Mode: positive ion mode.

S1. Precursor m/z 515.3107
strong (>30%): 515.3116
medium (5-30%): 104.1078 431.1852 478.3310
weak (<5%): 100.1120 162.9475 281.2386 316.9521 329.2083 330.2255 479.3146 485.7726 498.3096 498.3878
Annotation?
By mass alone: 104.1078 C5H14NO+, 100.1120 C6H14N+. It comes off at 1.7 min.

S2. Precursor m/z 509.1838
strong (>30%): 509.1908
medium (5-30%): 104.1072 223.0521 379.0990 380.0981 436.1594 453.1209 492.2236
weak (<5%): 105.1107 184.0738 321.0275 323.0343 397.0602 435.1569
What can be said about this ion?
Neutral losses: C4H8 to 453.1209. By mass alone: 104.1072 C5H14NO+. It comes off at 2.1 min.

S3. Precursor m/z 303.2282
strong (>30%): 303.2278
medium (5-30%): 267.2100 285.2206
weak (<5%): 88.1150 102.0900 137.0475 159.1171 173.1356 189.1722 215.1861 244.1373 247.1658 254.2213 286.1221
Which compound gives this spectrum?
Neutral losses: C4H8 to 247.1658. It comes off at 1.9 min.

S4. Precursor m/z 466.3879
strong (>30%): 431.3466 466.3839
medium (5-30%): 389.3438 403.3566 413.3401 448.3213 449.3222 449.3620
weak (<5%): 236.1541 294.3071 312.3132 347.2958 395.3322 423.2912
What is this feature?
Neutral losses: NH3 to 449.3620. It comes off at 2.2 min.

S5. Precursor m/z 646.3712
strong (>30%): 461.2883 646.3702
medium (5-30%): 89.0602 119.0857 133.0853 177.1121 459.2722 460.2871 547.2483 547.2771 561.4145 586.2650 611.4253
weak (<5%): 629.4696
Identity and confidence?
By mass alone: 119.0857 C9H11+, 89.0602 C4H9O2+. It comes off at 1.5 min.

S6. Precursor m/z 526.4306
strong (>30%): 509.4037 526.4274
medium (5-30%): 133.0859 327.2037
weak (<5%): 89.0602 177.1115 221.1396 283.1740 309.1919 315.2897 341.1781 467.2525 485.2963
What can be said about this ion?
Neutral losses: NH3 to 509.4037. By mass alone: 89.0602 C4H9O2+. It comes off at 1.6 min.

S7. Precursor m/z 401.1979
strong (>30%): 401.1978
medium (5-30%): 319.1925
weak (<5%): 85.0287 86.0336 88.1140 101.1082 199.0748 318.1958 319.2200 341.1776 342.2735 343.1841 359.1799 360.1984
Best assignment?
By mass alone: 101.1082 C5H13N2+, 85.0287 C4H5O2+. It comes off at 1.9 min.

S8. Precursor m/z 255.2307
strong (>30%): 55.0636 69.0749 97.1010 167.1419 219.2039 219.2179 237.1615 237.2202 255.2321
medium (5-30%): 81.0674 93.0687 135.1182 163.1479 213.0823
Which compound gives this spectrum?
Likely formula C16H30O2 ([M+H]+, ion C16H31O2+). It comes off at 2.2 min.

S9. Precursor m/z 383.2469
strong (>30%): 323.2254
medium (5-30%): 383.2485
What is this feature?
Tentative composition C18H41O4P2+. It comes off at 3.1 min.
Possible structures for C18H40O4P2 [M+H]+ (probability): Tetrofosmin, CCOCCP(CCOCC)CCP(CCOCC)CCOCC (0.35); not listed (0.65)

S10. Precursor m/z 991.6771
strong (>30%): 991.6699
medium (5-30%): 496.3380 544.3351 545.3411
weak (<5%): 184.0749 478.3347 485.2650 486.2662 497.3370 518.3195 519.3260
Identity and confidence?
Tentative composition C48H101N2O14P2+. Another ion of the same compound would help confirm this. It comes off at 1.7 min.

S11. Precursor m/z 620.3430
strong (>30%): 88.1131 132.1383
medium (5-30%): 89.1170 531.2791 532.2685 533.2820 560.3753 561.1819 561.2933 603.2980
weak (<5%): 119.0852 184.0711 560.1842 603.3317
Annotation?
By mass alone: 132.1383 C7H18NO+, 88.1131 C5H14N+. It comes off at 2.1 min.

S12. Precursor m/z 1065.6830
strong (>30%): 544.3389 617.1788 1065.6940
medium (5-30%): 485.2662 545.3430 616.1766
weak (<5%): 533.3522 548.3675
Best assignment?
Ion formula C52H104N2NaO14P2+; adduct and structure open. Another ion of the same compound would help confirm this. It comes off at 1.9 min.

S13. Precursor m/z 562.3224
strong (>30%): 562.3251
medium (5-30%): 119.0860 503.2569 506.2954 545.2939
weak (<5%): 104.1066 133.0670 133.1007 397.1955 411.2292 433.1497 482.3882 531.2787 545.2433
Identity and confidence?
Tentative composition C26H54KNO7P+. Another ion of the same compound would help confirm this. It comes off at 2.5 min.

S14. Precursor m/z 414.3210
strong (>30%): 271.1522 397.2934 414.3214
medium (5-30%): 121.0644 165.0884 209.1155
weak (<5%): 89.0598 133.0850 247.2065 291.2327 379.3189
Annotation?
Likely formula C23H40O5 ([M+NH4]+, ion C23H44NO5+). This scan alone may not settle the call. It comes off at 1.6 min.
Annotated peaks: 414.3214 = C23H44NO5+ precursor; 397.2934 = C23H41O5+ loss of NH3; 121.0644 = C8H9O+
Possible structures for C23H40O5 [M+NH4]+ (probability): CCCCCCC(C)(C)c1ccc(OCCOCCOCCOCCO)cc1 (0.28); nonoxynol 4, CCCCCCCCCc1ccc(OCCOCCOCCOCCO)cc1 (0.16); CC(C)CCCCCCc1ccc(OCCOCCOCCOCCO)cc1 (0.05); CCCCCC(C)(CC)c1ccc(OCCOCCOCCOCCO)cc1 (0.03); not listed (0.48)

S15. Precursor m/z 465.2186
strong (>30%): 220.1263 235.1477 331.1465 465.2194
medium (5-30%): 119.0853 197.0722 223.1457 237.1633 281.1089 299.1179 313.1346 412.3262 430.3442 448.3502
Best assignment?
Candidate ion formulas, none certain: C28H34O4P+ (score 0.55, explains 80%). Under C28H34O4P+: main product ions: 223.1457 C10H24O3P+, 119.0853 C9H11+. It comes off at 1.8 min.

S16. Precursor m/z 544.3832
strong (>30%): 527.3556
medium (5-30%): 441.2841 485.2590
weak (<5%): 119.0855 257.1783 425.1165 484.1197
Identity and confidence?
Candidate ion formulas, none certain: C29H54NO8+ (score 0.57, explains 63%). If right, neutral C29H50O8, [M+NH4]+. Under C29H54NO8+: assigned ions: 527.3556 C29H51O8+, 441.2841 C24H41O7+, 119.0855 C9H11+. Neutral losses: NH3 to 527.3556. It comes off at 2.3 min.

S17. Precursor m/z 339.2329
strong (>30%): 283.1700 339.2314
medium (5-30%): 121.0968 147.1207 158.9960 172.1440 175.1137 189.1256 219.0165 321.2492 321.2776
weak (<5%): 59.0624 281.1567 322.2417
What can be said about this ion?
Neutral losses: C4H8 to 283.1700. By mass alone: 172.1440 C8H18N3O+, 121.0968 C4H13N2O2+. It comes off at 1.9 min.

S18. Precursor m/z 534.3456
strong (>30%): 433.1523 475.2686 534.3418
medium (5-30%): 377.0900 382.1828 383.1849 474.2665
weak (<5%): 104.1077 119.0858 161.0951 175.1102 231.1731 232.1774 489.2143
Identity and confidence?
By mass alone: 119.0858 C9H11+, 104.1077 C5H14NO+. It comes off at 2.1 min.

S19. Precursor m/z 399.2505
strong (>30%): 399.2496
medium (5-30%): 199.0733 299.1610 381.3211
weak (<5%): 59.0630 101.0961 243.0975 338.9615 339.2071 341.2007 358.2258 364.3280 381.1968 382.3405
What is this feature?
[M+H]+ of C18H39O7P; probably Tri(butoxyethyl)phosphate, CCCCOCCOP(=O)(OCCOCCCC)OCCOCCCC or a near isomer. It comes off at 3.1 min.
Annotated peaks: 399.2496 = C18H40O7P+ precursor; 299.1610 = C12H28O6P+ loss of C6H12O; 199.0733 = C6H16O5P+; 101.0961 = C6H13O+
Possible structures for C18H39O7P [M+H]+ (probability): Tri(butoxyethyl)phosphate, CCCCOCCOP(=O)(OCCOCCCC)OCCOCCCC (0.55); tris[1-(2-methylpropoxy)ethyl] phosphate, CC(C)COC(C)OP(=O)(OC(C)OCC(C)C)OC(C)OCC(C)C (0.13); not listed (0.32)

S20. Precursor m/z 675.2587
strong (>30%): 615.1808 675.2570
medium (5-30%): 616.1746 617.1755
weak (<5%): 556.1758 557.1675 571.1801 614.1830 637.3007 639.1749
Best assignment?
Tentative composition C33H50KO8P2+. Another ion of the same compound would help confirm this. It comes off at 2.6 min.

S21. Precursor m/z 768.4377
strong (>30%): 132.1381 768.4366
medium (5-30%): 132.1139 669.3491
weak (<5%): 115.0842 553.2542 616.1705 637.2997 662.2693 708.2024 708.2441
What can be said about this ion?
By mass alone: 132.1381 C7H18NO+, 132.1139 C5H14N3O+. It comes off at 2.6 min.

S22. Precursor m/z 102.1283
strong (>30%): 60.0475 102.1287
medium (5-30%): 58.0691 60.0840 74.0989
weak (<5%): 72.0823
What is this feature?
Tentative composition C6H16N+. It comes off at 3.0 min.

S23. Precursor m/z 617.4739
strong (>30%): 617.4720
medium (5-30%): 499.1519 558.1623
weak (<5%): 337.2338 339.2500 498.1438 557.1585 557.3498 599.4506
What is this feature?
Ion formula C36H66NaO6+; adduct and structure open. Another ion of the same compound would help confirm this. It comes off at 2.4 min.

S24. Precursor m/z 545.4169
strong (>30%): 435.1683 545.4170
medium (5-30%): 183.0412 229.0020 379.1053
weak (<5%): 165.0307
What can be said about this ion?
Tentative composition C32H58NaO5+. Another ion of the same compound would help confirm this. Some main peaks are unassigned, so the spectrum may be mixed. It comes off at 2.9 min.

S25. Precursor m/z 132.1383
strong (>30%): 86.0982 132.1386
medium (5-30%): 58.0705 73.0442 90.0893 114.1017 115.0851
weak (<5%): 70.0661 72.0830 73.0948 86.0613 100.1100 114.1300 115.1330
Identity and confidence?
Tentative composition C7H18NO+. The call may need more than this one scan. Some main peaks are unassigned, so the spectrum may be mixed. It comes off at 2.9 min.

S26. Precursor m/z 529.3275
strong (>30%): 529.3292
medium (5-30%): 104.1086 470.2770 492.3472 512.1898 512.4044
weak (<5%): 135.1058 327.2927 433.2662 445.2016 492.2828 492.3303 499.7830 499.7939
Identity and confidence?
Tentative composition C26H51NaO7P+. Another ion of the same compound would help confirm this. It comes off at 2.1 min.

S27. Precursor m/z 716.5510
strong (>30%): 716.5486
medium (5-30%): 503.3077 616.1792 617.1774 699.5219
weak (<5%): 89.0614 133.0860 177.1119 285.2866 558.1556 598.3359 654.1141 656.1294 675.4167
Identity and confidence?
Tentative composition C36H78NO12+. The call may need more than this one scan. It comes off at 2.3 min.

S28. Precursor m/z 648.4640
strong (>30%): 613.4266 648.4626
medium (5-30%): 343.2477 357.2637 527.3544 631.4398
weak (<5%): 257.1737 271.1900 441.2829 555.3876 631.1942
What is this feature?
Neutral losses: NH3 to 631.4398, H2O + NH3 to 613.4266. It comes off at 1.6 min.

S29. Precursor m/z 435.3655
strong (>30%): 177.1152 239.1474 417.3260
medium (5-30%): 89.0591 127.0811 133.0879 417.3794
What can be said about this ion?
Likely formula C24H50O6 ([M+H]+, ion C24H51O6+). It comes off at 2.5 min.

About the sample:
Species: Homo sapiens
Clinical group: Sudden Infant Death Syndrome
Method: positive mode
Material: postmortem serum
Data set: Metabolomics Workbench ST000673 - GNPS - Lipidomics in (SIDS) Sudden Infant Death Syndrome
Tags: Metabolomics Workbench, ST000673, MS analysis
